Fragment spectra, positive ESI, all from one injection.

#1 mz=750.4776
135.0806 100 "C9H11O+"
107.0860 80 "C8H11+"
95.0859 42 "C7H11+"
109.0651 41 "C7H9O+"
81.0706 35 "C6H9+"
109.1018 32 "C8H13+"
119.0860 31 "C9H11+"
133.1012 29 "C10H13+"
93.0705 28 "C7H9+"
121.1012 26 "C9H13+"
149.0961 25 "C10H13O+"
153.0545 23 "C8H9O3+"
91.0546 21 "C7H7+"
97.0652 19 "C6H9O+"
Annotation: Ion formula probably C41H68NO11+. (p = 0.55). Retention 14.4 min.
Possible structures for C41H67NO11 [M+H]+ (probability): Venturicidin A, CCC(=O)C(C)C(O)C(C)CC(C)C1OC(=O)CC2(O)CC=C(C)C(O2)C(C)=CCCCC(OC2CC(OC(N)=O)C(O)C(C)O2)C=CC(C)CC1C (22%); something else (78%)

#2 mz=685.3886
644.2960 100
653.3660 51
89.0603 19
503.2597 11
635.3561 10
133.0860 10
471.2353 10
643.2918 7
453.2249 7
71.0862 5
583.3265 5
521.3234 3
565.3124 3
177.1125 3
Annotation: Low-mass fragments fit 133.0860 C6H13O3+, 89.0603 C4H9O2+. No confident formula. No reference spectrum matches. Retention 13.7 min.

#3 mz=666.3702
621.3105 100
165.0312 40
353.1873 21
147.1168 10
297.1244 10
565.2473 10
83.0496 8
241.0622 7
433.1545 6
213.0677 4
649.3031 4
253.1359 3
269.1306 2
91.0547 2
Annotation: Low-mass fragments fit 147.1168 C11H15+, 83.0496 C5H7O+. No confident formula. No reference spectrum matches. Retention 13.7 min.

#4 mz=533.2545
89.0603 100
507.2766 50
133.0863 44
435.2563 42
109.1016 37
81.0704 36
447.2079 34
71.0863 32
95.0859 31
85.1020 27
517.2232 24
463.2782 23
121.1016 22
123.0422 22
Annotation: Low-mass fragments fit 133.0863 C6H13O3+, 121.1016 C9H13+, 109.1016 C8H13+, 95.0859 C7H11+, 89.0603 C4H9O2+, 81.0704 C6H9+. No confident formula. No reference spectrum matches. Retention 13.9 min.

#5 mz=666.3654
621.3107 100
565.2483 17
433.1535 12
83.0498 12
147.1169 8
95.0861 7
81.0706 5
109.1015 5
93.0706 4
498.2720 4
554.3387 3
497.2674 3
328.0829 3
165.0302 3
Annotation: Low-mass fragments fit 147.1169 C11H15+, 109.1015 C8H13+, 95.0861 C7H11+, 83.0498 C5H7O+. No confident formula. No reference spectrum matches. Retention 13.8 min.

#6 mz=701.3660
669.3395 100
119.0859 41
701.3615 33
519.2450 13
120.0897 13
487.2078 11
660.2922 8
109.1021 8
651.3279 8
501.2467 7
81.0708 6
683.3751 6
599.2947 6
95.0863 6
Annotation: Formula candidates: C44H47F2N4O2+ (68% of fragment height). If right, neutral C44H46F2N4O2, [M+H]+. If C44H47F2N4O2+: assigned ions: 669.3395 C43H43F2N4O+, 487.2078 C34H28FO2+, 119.0859 C9H11+, 109.1021 C8H13+, 95.0863 C7H11+, 81.0708 C6H9+. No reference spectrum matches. Retention 14.7 min.

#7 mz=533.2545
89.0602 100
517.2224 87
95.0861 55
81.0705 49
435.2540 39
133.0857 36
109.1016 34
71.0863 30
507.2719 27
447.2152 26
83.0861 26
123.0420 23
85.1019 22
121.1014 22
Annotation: Low-mass fragments fit 133.0857 C6H13O3+, 121.1014 C9H13+, 109.1016 C8H13+, 95.0861 C7H11+, 89.0602 C4H9O2+, 85.1019 C6H13+, 83.0861 C6H11+, 81.0705 C6H9+. No confident formula. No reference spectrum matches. Retention 14.0 min.

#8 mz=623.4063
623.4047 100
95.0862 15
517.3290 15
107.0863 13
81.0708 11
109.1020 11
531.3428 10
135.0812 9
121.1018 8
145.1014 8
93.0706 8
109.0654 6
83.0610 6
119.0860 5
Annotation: Low-mass fragments fit 145.1014 C11H13+, 135.0812 C9H11O+, 121.1018 C9H13+, 119.0860 C9H11+, 109.0654 C7H9O+, 95.0862 C7H11+, 83.0610 C4H7N2+. No confident formula. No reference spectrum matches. Retention 14.1 min.

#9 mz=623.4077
95.0859 100 "C7H11+"
81.0706 95 "C6H9+"
518.3288 80
107.0854 76 "C8H11+"
109.1010 64 "C8H13+"
532.3434 53
119.0850 50 "C9H11+"
93.0701 44 "C7H9+"
135.1162 44 "C10H15+"
121.1010 42 "C9H13+"
79.0545 39 "C6H7+"
123.1167 38 "C9H15+"
123.0801 35 "C8H11O+"
105.0701 35 "C8H9+"
Annotation: Ion C40H56NaO4+, likely [M+Na]+ of C40H56O4; structure open. This scan alone may not settle the call. (p = 0.87). Retention 14.1 min.
Possible structures for C40H56O4 [M+Na]+ (probability): violaxanthin, CC(C=CC=C(C)C=CC12OC1(C)CC(O)CC2(C)C)=CC=CC=C(C)C=CC=C(C)C=CC12OC1(C)CC(O)CC2(C)C (5%); capsorubin, CC(C=CC=C(C)C=CC(=O)C1(C)CC(O)CC1(C)C)=CC=CC=C(C)C=CC=C(C)C=CC(=O)C1(C)CC(O)CC1(C)C (4%); 9'-cis-neoxanthin, CC(C=C=C1C(C)(C)CC(O)CC1(C)O)=CC=CC(C)=CC=CC=C(C)C=CC=C(C)C=CC12OC1(C)CC(O)CC2(C)C (3%); something else (88%)

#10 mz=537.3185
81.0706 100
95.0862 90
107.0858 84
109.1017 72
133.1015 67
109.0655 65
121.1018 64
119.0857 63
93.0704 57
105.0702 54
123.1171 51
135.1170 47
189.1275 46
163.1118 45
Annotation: Formula candidates: C26H50O9P+ (96% of fragment height). If right, neutral C26H49O9P, [M+H]+. If C26H50O9P+: fragment formulas: 189.1275 C13H17O+, 163.1118 C11H15O+, 135.1170 C10H15+, 133.1015 C10H13+, 123.1171 C9H15+, 121.1018 C9H13+, 119.0857 C9H11+, 109.1017 C8H13+, 109.0655 C7H9O+, 107.0858 C8H11+, 105.0702 C8H9+, 95.0862 C7H11+, 93.0704 C7H9+, 81.0706 C6H9+. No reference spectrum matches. Retention 14.3 min.

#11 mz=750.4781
135.0805 100 "C9H11O+"
107.0860 71 "C8H11+"
109.0651 37 "C7H9O+"
95.0861 28 "C7H11+"
133.1012 24 "C10H13+"
121.1014 23 "C9H13+"
153.0549 23 "C8H9O3+"
119.0859 22 "C9H11+"
147.1171 21 "C11H15+"
105.0706 20 "C8H9+"
91.0548 19 "C7H7+"
93.0705 19 "C7H9+"
109.1017 19 "C8H13+"
81.0705 17 "C6H9+"
Annotation: Ion formula probably C41H68NO11+. (p = 0.55). Retention 14.7 min.
Possible structures for C41H67NO11 [M+H]+ (probability): Venturicidin A, CCC(=O)C(C)C(O)C(C)CC(C)C1OC(=O)CC2(O)CC=C(C)C(O2)C(C)=CCCCC(OC2CC(OC(N)=O)C(O)C(C)O2)C=CC(C)CC1C (22%); something else (78%)

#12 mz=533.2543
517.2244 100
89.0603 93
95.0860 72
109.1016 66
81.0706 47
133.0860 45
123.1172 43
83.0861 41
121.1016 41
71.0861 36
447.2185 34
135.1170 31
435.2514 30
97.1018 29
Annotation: Low-mass fragments fit 135.1170 C10H15+, 133.0860 C6H13O3+, 123.1172 C9H15+, 121.1016 C9H13+, 109.1016 C8H13+, 97.1018 C7H13+, 95.0860 C7H11+, 89.0603 C4H9O2+, 83.0861 C6H11+, 81.0706 C6H9+, 71.0861 C5H11+. Formula candidates: C32H37O7+ (96% of fragment height); C27H42NaO7S+ (100% of fragment height). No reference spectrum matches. Retention 14.2 min.

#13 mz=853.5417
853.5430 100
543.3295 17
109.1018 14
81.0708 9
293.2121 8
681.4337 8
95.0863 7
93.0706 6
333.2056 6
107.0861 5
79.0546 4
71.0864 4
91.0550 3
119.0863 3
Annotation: Low-mass fragments fit 119.0863 C9H11+, 109.1018 C8H13+, 107.0861 C8H11+, 79.0546 C6H7+. No confident formula. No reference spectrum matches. Retention 14.4 min.

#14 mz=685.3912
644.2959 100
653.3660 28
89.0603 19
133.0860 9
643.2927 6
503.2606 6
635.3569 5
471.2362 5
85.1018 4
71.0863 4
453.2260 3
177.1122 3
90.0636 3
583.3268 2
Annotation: Precursor loses CH4O to 653.3660. Low-mass fragments fit 133.0860 C6H13O3+, 89.0603 C4H9O2+. No confident formula. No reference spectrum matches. Retention 13.8 min.

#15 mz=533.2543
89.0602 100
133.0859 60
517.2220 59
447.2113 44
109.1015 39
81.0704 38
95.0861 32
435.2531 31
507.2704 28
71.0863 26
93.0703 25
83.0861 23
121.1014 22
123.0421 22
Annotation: Low-mass fragments fit 133.0859 C6H13O3+, 121.1014 C9H13+, 109.1015 C8H13+, 95.0861 C7H11+, 93.0703 C7H9+, 89.0602 C4H9O2+, 83.0861 C6H11+, 81.0704 C6H9+. Formula candidates: C32H37O7+ (77% of fragment height). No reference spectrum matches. Retention 14.0 min.

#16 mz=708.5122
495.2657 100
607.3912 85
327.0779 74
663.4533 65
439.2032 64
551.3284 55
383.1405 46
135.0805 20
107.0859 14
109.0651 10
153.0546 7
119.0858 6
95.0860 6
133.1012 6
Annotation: Low-mass fragments fit 153.0546 C8H9O3+, 135.0805 C9H11O+, 133.1012 C10H13+, 119.0858 C9H11+, 109.0651 C7H9O+, 107.0859 C8H11+, 95.0860 C7H11+. No confident formula. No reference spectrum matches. Retention 14.1 min.

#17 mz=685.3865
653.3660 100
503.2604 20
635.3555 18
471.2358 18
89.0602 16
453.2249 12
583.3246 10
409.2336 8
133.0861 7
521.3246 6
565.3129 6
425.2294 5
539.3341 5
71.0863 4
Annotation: Low-mass fragments fit 133.0861 C6H13O3+, 89.0602 C4H9O2+. No confident formula. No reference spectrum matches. Retention 14.1 min.

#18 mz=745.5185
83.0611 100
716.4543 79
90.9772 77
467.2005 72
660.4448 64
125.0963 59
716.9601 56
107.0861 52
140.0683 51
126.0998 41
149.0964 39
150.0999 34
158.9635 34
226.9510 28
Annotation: Low-mass fragments fit 149.0964 C10H13O+, 125.0963 C8H13O+, 107.0861 C8H11+. No confident formula. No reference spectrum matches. Retention 15.5 min.

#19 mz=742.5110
125.0963 100 "C8H13O+"
107.0859 90 "C8H11+"
149.0963 69 "C10H13O+"
153.0910 45 "C9H13O2+"
123.0807 38 "C8H11O+"
435.3099 33
95.0859 29 "C7H11+"
657.4331 28
167.1069 27 "C10H15O2+"
185.1174 25 "C10H17O3+"
109.1014 23 "C8H13+"
135.0802 20 "C9H11O+"
121.1018 20 "C9H13+"
81.0706 20 "C6H9+"
Annotation: [M+NH4]+ of C40H68O11; best candidate, uncertain: Nigericin, COC1CC(CC2CCC(C)C(C(C)C(=O)O)O2)OC2(OC(C)(C3CCC(C)(C4OC(C5OC(O)(CO)C(C)CC5C)CC4C)O3)CC2C)C1C. (p = 0.52). Retention 14.6 min.
Possible structures for C40H68O11 [M+NH4]+ (probability): Nigericin, COC1CC(CC2CCC(C)C(C(C)C(=O)O)O2)OC2(OC(C)(C3CCC(C)(C4OC(C5OC(O)(CO)C(C)CC5C)CC4C)O3)CC2C)C1C (52%); Abierixin, COC1CC(CC(O)CCC(C)C=C(C)C(=O)O)OC2(OC(C)(C3CCC(C)(C4OC(C5OC(O)(CO)C(C)CC5C)CC4C)O3)CC2C)C1C (12%); CC1CC(C)C(O)(CO)OC1C1CC(C)C(C2(C)CCC(C3(C)CC(C)C4(OC(CC5CCC(C)C(C(C)C(=O)O)O5)CC(CO)C4C)O3)O2)O1 (4%); something else (32%)

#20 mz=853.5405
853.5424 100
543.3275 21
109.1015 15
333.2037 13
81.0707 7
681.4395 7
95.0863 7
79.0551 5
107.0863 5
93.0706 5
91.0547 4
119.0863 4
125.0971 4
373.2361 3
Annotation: Low-mass fragments fit 119.0863 C9H11+, 109.1015 C8H13+, 91.0547 C7H7+. No confident formula. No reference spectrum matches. Retention 14.5 min.

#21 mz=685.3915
653.3661 100 "C36H54NaO9+ (loss of CH4O)"
503.2602 21
471.2353 18 "C25H36NaO7+"
635.3558 18
453.2250 13 "C25H34NaO6+"
583.3239 10 "C32H48NaO8+ (loss of C5H10O2)"
521.3243 7 "C31H46NaO5+ (loss of C6H12O5)"
409.2351 7 "C24H34NaO4+"
565.3127 6
539.3349 5 "C31H48NaO6+ (loss of C6H10O4)"
233.1148 5 "C12H18NaO3+"
425.2284 5
163.0729 4 "C8H12NaO2+"
443.2397 4
Annotation: Ion C37H58NaO10+, likely [M+Na]+ of C37H58O10; structure open. This scan alone may not settle the call. (p = 0.73). Retention 14.2 min.

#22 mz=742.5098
125.0963 100 "C8H13O+"
149.0962 78 "C10H13O+"
107.0859 76 "C8H11+"
657.4366 49 "C39H61O8+ (loss of CH11NO3)"
153.0911 49 "C9H13O2+"
123.0807 43 "C8H11O+"
167.1068 34 "C10H15O2+"
675.4468 25 "C39H63O9+ (loss of CH9NO2)"
95.0860 24 "C7H11+"
742.5092 24 "precursor"
135.0806 23 "C9H11O+"
171.1017 22 "C9H15O3+"
265.1795 21 "C16H25O3+"
109.1015 20 "C8H13+"
Annotation: [M+NH4]+ of C40H68O11; best candidate, uncertain: Nigericin, COC1CC(CC2CCC(C)C(C(C)C(=O)O)O2)OC2(OC(C)(C3CCC(C)(C4OC(C5OC(O)(CO)C(C)CC5C)CC4C)O3)CC2C)C1C. (p = 0.53). Retention 15.5 min.
Possible structures for C40H68O11 [M+NH4]+ (probability): Nigericin, COC1CC(CC2CCC(C)C(C(C)C(=O)O)O2)OC2(OC(C)(C3CCC(C)(C4OC(C5OC(O)(CO)C(C)CC5C)CC4C)O3)CC2C)C1C (53%); Abierixin, COC1CC(CC(O)CCC(C)C=C(C)C(=O)O)OC2(OC(C)(C3CCC(C)(C4OC(C5OC(O)(CO)C(C)CC5C)CC4C)O3)CC2C)C1C (12%); CC1CC(C)C(O)(CO)OC1C1CC(C)C(C2(C)CCC(C3(C)CC(C)C4(OC(CC5CCC(C)C(C(C)C(=O)O)O5)CC(CO)C4C)O3)O2)O1 (4%); something else (31%)

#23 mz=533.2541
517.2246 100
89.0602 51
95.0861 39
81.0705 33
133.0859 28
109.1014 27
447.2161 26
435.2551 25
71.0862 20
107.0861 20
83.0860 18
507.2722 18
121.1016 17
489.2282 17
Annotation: Low-mass fragments fit 133.0859 C6H13O3+, 121.1016 C9H13+, 109.1014 C8H13+, 107.0861 C8H11+, 95.0861 C7H11+, 89.0602 C4H9O2+, 83.0860 C6H11+, 81.0705 C6H9+. Formula candidates: C32H37O7+ (87% of fragment height). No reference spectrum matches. Retention 14.1 min.

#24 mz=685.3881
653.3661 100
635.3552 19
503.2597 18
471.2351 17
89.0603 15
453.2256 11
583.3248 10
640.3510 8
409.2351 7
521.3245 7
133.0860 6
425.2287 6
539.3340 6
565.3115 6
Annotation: Low-mass fragments fit 133.0860 C6H13O3+, 89.0603 C4H9O2+. No confident formula. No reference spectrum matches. Retention 14.1 min.

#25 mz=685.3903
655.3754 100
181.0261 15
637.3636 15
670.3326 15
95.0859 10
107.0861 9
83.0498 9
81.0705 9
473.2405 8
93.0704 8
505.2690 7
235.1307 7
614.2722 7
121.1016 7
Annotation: Ion formula probably C37H58NaO10+. This scan alone may not settle the call. Retention 13.9 min.

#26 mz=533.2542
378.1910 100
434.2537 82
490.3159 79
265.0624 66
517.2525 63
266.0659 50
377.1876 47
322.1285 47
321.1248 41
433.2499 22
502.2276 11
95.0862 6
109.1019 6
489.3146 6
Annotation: Ion formula probably C33H33N4O3+. This scan alone may not settle the call. Retention 14.8 min.

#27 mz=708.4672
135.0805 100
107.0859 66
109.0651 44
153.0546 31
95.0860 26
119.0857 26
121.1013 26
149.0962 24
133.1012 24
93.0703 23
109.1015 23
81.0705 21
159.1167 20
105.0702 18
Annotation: Formula candidates: C39H66NO10+ (100% of fragment height). If C39H66NO10+: main product ions: 159.1167 C12H15+, 153.0546 C8H9O3+, 149.0962 C10H13O+, 135.0805 C9H11O+, 133.1012 C10H13+, 121.1013 C9H13+, 119.0857 C9H11+, 109.1015 C8H13+, 109.0651 C7H9O+, 107.0859 C8H11+, 105.0702 C8H9+, 95.0860 C7H11+, 93.0703 C7H9+, 81.0705 C6H9+. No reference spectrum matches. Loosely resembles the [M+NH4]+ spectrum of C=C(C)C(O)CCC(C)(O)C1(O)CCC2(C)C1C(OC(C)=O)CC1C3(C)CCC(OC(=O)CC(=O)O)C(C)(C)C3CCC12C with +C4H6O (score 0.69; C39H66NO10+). Retention 14.4 min.

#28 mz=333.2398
333.2403 100 "precursor"
89.0603 32
151.0965 15
71.0862 8 "C5H11+"
133.0860 5
85.1018 5 "C6H13+"
107.0706 2 "C4H11O3+"
109.1016 2 "C8H13+"
95.0860 2 "C7H11+"
81.0706 1
123.1172 1
83.0862 1
305.2161 1
121.1013 1
Annotation: Tentatively the lipid FA 18:2;O methyl ester (C19H34O3, [M+Na]+). This ion alone may not settle the call. (p = 0.61). Retention 13.7 min.

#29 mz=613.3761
155.1067 100 "C9H15O2+"
113.0964 65 "C7H13O+"
135.0806 45 "C9H11O+"
97.0652 35 "C6H9O+"
95.0860 31 "C7H11+"
107.0859 31 "C8H11+"
109.0651 20 "C7H9O+"
109.1016 15 "C8H13+"
119.0857 15 "C9H11+"
121.1015 13 "C9H13+"
81.0705 13 "C6H9+"
93.0704 12 "C7H9+"
133.1013 11 "C10H13+"
105.0702 11 "C8H9+"
Annotation: Ion formula probably C36H53O8+. This scan alone may not settle the call. (p = 0.76). Retention 14.2 min.

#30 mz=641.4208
155.1067 100 "C9H15O2+"
113.0963 59 "C7H13O+"
97.0653 25 "C6H9O+"
95.0860 22 "C7H11+"
109.1016 9 "C8H13+"
93.0702 7 "C7H9+"
105.0703 7 "C8H9+"
145.1011 6 "C11H13+"
119.0857 6 "C9H11+"
121.1018 6 "C9H13+"
137.0959 5 "C9H13O+"
81.0705 5 "C6H9+"
133.1011 4 "C10H13+"
157.1014 4 "C12H13+"
Annotation: Ion formula probably C42H57O5+. (p = 0.68). Retention 14.8 min.
Possible structures for C42H56O5 [M+H]+ (probability): Crassostreaxanthin A acetate, CC(=O)CC1CC(C)C(C)(CC(=O)C(C)=CC=CC(C)=CC=CC=C(C)C=CC=C(C)C#CC2=C(C)CC(OC(C)=O)CC2(C)C)O1 (63%); something else (37%)

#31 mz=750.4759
135.0806 100 "C9H11O+"
107.0860 65 "C8H11+"
109.0652 40 "C7H9O+"
121.1016 27 "C9H13+"
95.0860 27 "C7H11+"
81.0706 26 "C6H9+"
133.1012 26 "C10H13+"
93.0704 25 "C7H9+"
109.1015 24 "C8H13+"
119.0859 24 "C9H11+"
153.0549 20 "C8H9O3+"
105.0703 20 "C8H9+"
149.0963 19 "C10H13O+"
91.0549 19 "C7H7+"
Annotation: Ion formula probably C41H68NO11+. (p = 0.55). Retention 14.5 min.
Possible structures for C41H67NO11 [M+H]+ (probability): Venturicidin A, CCC(=O)C(C)C(O)C(C)CC(C)C1OC(=O)CC2(O)CC=C(C)C(O2)C(C)=CCCCC(OC2CC(OC(N)=O)C(O)C(C)O2)C=CC(C)CC1C (22%); something else (78%)

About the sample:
Source given for the study: Streptomyces
Mass spectrometer: Q Exactive
Extract: methanol
Project: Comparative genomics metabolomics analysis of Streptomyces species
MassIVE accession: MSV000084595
